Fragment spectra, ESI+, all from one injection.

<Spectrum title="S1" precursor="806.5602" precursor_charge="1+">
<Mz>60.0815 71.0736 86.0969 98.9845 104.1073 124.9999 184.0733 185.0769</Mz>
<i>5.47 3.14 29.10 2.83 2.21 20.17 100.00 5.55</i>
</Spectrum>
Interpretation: Probably PC 38:7, C46H78NO8P, as [M+H]+. What was isolated is the M+2 isotope of that ion. Confidence 0.87. Retention 3.5 min.

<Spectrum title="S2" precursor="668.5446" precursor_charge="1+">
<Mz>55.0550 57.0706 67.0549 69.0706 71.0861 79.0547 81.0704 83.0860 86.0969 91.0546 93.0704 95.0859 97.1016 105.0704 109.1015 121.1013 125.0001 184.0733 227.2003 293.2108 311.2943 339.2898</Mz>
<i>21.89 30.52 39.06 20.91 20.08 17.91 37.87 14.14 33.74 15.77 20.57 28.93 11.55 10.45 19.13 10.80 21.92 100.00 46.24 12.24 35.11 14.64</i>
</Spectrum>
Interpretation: Low-mass fragments fit 121.1013 C9H13+, 109.1015 C8H13+, 105.0704 C8H9+, 97.1016 C7H13+, 95.0859 C7H11+, 93.0704 C7H9+, 91.0546 C7H7+, 86.0969 C5H12N+, 83.0860 C6H11+, 81.0704 C6H9+, 79.0547 C6H7+, 71.0861 C5H11+, 69.0706 C5H9+, 67.0549 C5H7+, 57.0706 C4H9+, 55.0550 C4H7+. Commonly read as 91.0546 (benzyl or tropylium), though other structures fit. Formula: undetermined. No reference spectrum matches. Retention 3.6 min.

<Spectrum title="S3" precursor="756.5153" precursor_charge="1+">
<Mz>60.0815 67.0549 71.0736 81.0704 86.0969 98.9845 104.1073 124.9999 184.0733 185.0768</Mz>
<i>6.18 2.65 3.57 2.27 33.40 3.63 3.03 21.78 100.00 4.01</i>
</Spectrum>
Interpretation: Formula candidates: C41H75NO9P+ (93% of fragment height). The first would be C41H74NO9P as [M+H]+. If C41H75NO9P+: fragments: 184.0733 C5H15NO4P+, 124.9999 C2H6O4P+, 86.0969 C5H12N+, 60.0815 C3H10N+. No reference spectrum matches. Retention 3.4 min.

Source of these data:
Organism or sample type: Mus musculus
MS platform: Q Exactive
Study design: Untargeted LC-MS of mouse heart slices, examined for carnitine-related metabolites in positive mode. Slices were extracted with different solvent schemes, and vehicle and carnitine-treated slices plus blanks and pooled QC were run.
Run details: extract: methanol-water (1:1); method: C8 column, positive mode, Q Exactive; material: heart slices; latitude and longitude as deposited: 35.19 N, 97.44 W
Dataset: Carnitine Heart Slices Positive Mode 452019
